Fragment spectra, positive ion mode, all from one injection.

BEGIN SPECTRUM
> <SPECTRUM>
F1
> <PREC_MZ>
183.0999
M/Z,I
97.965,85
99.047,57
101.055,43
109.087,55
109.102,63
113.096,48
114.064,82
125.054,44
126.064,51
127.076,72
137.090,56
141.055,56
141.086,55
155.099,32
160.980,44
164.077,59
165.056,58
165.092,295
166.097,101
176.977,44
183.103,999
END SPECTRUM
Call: The ion is C10H15O3+. A better scan would help confirm this. It comes off at 1.9 min.

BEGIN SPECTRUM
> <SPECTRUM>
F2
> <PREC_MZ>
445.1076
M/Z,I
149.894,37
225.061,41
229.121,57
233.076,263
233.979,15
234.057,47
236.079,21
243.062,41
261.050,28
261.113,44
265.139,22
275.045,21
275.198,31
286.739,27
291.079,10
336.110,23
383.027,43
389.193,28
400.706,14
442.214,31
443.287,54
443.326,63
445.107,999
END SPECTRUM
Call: Tentatively Oc1ccc(C2Oc3cc(OC4OCC(O)C(O)C4O)cc(O)c3CC2O)cc1O or a related isomer (C20H22O10, [M+Na]+). Another ion of the same compound would help confirm this. Estimated probability 0.52. It comes off at 2.0 min.
Fragment ions: 445.107 precursor; 261.050 C15H10NaO3+; 243.062 C12H12NaO4+; 233.076 C11H14NaO4+; 225.061 C7H13O8+

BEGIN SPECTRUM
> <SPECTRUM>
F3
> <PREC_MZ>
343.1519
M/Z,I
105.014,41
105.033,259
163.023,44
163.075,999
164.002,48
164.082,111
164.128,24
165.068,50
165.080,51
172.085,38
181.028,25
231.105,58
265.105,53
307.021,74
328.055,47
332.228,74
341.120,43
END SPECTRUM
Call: Likely Di(propylene glycol) dibenzoate, CC(COCC(C)OC(=O)c1ccccc1)OC(=O)c1ccccc1 or a close isomer (C20H22O5, [M+H]+). Class: Benzene and substituted derivatives. A better scan would help confirm this. Estimated probability 0.79. It comes off at 2.0 min.
Ranked candidates for C20H22O5 [M+H]+: Di(propylene glycol) dibenzoate, CC(COCC(C)OC(=O)c1ccccc1)OC(=O)c1ccccc1 39%; 2-(2-benzoyloxypropoxy)propyl benzoate, CC(COC(=O)c1ccccc1)OCC(C)OC(=O)c1ccccc1 9%; 3-(3-benzoyloxypropoxy)propyl benzoate, O=C(OCCCOCCCOC(=O)c1ccccc1)c1ccccc1 8%; 2-(1-benzoyloxypropan-2-yloxy)propyl benzoate, CC(COC(=O)c1ccccc1)OC(C)COC(=O)c1ccccc1 7%; none of these 37%
Fragment ions: 265.105 C14H17O5+; 163.075 C10H11O2+; 105.033 C7H5O+

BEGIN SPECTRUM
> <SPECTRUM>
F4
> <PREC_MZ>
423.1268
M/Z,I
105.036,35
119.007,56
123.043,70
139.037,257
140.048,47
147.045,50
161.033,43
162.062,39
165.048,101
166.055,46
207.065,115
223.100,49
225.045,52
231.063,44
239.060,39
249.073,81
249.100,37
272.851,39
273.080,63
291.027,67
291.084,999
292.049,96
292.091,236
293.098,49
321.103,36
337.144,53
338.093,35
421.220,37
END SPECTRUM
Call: Tentatively Oc1ccc(C2Oc3cc(OC4OCC(O)C(O)C4O)cc(O)c3CC2O)cc1O or a related isomer (C20H22O10, [M+H]+). Class: Flavonoids. Estimated probability 0.58. It comes off at 2.0 min.
Ranked candidates for C20H22O10 [M+H]+: OCC1OC(Oc2cc(O)c3c(c2)OC(c2ccc(O)c(O)c2)C(O)C3)C(O)C1O 15%; Oc1ccc(C2Oc3cc(OC4OCC(O)C(O)C4O)cc(O)c3CC2O)cc1O 10%; OCC1OC(OC2Cc3c(O)cc(O)cc3OC2c2ccc(O)c(O)c2)C(O)C1O 7%; none of these 68%
Fragment ions: 291.084 C15H15O6+; 273.080 C8H17O10+; 231.063 C13H11O4+; 207.065 C11H11O4+; 147.045 C9H7O2+; 139.037 C7H7O3+; 123.043 C7H7O2+

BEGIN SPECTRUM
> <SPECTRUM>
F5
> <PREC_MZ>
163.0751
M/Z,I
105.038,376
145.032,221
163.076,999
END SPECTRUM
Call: The ion is C10H11O2+. A better scan would help confirm this. It comes off at 2.0 min.

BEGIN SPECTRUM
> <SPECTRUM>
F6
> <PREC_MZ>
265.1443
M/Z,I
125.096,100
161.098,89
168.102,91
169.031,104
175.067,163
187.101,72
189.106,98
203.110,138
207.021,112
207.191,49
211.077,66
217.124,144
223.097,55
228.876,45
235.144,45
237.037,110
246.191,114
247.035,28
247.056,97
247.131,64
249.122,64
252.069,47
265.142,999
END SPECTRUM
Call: The ion is C15H21O4+. A better scan would help confirm this. It comes off at 2.1 min.

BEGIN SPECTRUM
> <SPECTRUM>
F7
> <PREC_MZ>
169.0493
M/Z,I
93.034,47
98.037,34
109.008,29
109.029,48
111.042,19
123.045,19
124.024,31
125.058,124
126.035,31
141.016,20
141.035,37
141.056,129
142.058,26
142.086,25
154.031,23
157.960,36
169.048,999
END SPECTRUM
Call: C8H9O4+; most likely C8H8O4 as [M+H]+. No structure assigned. Estimated probability 0.84. It comes off at 2.1 min.
Ranked candidates for C8H8O4 [M+H]+: 2-acetyl-3,5-dihydroxy-4-methylcyclopenta-2,4-dien-1-one, CC(=O)C1=C(O)C(C)=C(O)C1=O 17%; (2-hydroxy-4-methoxyphenyl) formate, COc1ccc(OC=O)c(O)c1 6%; Fumigatin, COC1=C(O)C(=O)C(C)=CC1=O 5%; none of these 72%
Fragment ions: 169.048 precursor; 141.056 C7H9O3+; 125.058 C7H9O2+; 123.045 C7H7O2+; 111.042 C6H7O2+; 109.029 C6H5O2+; 93.034 C6H5O+

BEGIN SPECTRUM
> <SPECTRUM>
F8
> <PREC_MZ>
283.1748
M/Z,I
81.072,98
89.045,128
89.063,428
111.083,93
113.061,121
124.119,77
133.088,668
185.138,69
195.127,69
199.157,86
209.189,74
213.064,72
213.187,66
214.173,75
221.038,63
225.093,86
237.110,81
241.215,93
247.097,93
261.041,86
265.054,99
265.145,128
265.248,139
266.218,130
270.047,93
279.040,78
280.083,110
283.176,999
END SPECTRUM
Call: Best ion formula, uncertain: C12H27O7+. A better scan would help confirm this. It comes off at 2.1 min.

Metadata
Source given for the study: environmental samples
Mass spectrometer: maXis
Material: soil swab near human cadaver
Treatment: cadaver decomposition
Setting: temperate forest facility
Method: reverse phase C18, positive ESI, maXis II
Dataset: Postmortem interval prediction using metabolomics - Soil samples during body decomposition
